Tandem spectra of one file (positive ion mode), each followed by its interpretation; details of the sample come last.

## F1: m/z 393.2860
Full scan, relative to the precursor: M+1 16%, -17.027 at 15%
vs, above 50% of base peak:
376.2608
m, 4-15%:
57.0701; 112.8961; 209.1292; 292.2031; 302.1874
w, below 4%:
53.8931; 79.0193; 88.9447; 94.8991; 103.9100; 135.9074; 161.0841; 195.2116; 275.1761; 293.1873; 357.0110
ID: Tentatively CC(C)(C)C(=O)Nc1cc(NC(=O)C(C)(C)C)cc(NC(=O)C(C)(C)C)c1 or a related isomer (C21H33N3O3, [M+NH4]+). Class: Benzene and substituted derivatives. Observed at 360 s. Energy setting: 35.
Chance of each structure for C21H33N3O3 [M+NH4]+: 0.36 CC(C)(C)C(=O)Nc1cc(NC(=O)C(C)(C)C)cc(NC(=O)C(C)(C)C)c1 | 0.64 other
Peak formulas, by exact mass: 376.2608 C21H34N3O3+ loss of NH3 | 292.2031 C16H26N3O2+ | 209.1292 C11H17N2O2+ | 57.0701 C4H9+

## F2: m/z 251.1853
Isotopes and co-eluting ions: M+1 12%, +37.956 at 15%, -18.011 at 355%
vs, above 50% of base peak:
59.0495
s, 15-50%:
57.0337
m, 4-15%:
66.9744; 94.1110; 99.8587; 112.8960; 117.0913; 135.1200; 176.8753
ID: [M+H]+ of C12H26O5; best candidate, uncertain: Tetrapropylene glycol, CC(O)COC(C)COC(C)COC(C)CO. Observed at 360 s. Energy setting: 35.
Chance of each structure for C12H26O5 [M+H]+: 0.52 Tetrapropylene glycol, CC(O)COC(C)COC(C)COC(C)CO | 0.06 CC(O)COC(C)COCC(C)OCC(C)O | 0.05 1-[2-[2-(2-hydroxypropoxy)propoxy]propoxy]propan-2-ol, CC(O)COCC(C)OCC(C)OCC(C)O | 0.05 CC(O)COCC(C)OC(C)COCC(C)O | 0.05 3-[3-[3-(3-hydroxypropoxy)propoxy]propoxy]propan-1-ol, OCCCOCCCOCCCOCCCO | 0.27 other
Peak formulas, by exact mass: 117.0913 C6H13O2+ | 59.0495 C3H7O+ | 57.0337 C3H5O+

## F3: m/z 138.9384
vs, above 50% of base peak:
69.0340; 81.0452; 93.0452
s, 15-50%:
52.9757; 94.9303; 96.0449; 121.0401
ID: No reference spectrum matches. No formula scored well. The spectrum may be mixed. Observed at 362 s. Energy setting: 35.

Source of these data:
Organism or sample type: Vibrio cholerae
MS platform: Thermo Fusion Orbitrap
Sample metadata: method: hilic pos; material: bacterial cells; genotype: wild type; strain: N16961 background; sample source: Bacterial origin
Data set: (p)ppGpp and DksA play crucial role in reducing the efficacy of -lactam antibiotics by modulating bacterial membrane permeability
